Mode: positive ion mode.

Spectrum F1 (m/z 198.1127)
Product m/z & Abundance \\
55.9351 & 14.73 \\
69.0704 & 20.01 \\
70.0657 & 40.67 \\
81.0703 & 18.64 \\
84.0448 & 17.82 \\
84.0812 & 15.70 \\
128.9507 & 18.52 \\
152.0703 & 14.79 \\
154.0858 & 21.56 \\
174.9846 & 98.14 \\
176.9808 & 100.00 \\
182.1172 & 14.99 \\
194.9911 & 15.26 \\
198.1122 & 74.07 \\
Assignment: The ion is C10H16NO3+. RT 92 s.
Assigned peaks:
- 69.0704 = C5H9+ loss of C5H7NO3
- 70.0657 = C4H8N+ loss of C6H8O3
- 81.0703 = C6H9+ loss of C4H7NO3
- 84.0448 = C4H6NO+ loss of C6H10O2
- 84.0812 = C5H10N+ loss of C5H6O3
- 152.0703 = C8H10NO2+ loss of C2H6O
- 154.0858 = C8H12NO2+ loss of C2H4O
- 198.1122 = C10H16NO3+ (precursor)
Structure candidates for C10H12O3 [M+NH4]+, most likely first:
- Coniferyl alcohol, COc1cc(C=CCO)ccc1O: 0.11
- none of these: 0.89

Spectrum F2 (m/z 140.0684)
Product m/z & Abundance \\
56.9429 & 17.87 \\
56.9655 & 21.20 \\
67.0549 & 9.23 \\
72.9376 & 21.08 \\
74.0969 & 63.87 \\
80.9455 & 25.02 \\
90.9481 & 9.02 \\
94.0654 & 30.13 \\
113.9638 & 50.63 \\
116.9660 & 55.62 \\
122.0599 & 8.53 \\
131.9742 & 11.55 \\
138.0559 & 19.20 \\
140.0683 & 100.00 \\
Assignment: Reads as inorganic or metal-containing ion. A better scan would help confirm this. RT 92 s.

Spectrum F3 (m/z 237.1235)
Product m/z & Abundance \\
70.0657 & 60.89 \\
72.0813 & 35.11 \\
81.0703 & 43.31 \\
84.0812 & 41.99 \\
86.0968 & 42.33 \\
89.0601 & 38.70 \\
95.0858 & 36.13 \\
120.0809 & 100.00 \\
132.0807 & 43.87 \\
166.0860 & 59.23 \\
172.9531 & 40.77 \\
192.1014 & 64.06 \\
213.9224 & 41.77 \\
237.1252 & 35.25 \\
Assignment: Best ion formula, uncertain: C12H17N2O3+. RT 93 s.
Assigned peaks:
- 70.0657 = C4H8N+ loss of C8H9NO3
- 72.0813 = C4H10N+ loss of C8H7NO3
- 81.0703 = C6H9+ loss of C6H8N2O3
- 84.0812 = C5H10N+ loss of C7H7NO3
- 86.0968 = C5H12N+ loss of C7H5NO3
- 95.0858 = C7H11+ loss of C5H6N2O3
- 120.0809 = C8H10N+ loss of C4H7NO3
- 132.0807 = C9H10N+ loss of C3H7NO3
- 166.0860 = C9H12NO2+ loss of C3H5NO
- 192.1014 = C11H14NO2+ loss of CH3NO
- 237.1252 = C12H17N2O3+ (precursor)
Structure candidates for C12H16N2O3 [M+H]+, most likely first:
- Cyclobarbital, CCC1(C2=CCCCC2)C(=O)NC(=O)NC1=O: 0.38
- Hexobarbital, CN1C(=O)NC(=O)C(C)(C2=CCCCC2)C1=O: 0.11
- none of these: 0.51

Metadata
Species: Mus musculus
Acquired on: Q Exactive Plus
Study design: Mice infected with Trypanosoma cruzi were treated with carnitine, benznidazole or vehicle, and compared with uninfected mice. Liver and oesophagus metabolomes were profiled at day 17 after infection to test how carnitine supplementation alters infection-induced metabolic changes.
Strain: C3H/HeJ
Treatment: infected, vehicle (water)
Health: acute Chagas disease
Method: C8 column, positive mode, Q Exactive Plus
Time: 17 days after infection
Material: liver
Data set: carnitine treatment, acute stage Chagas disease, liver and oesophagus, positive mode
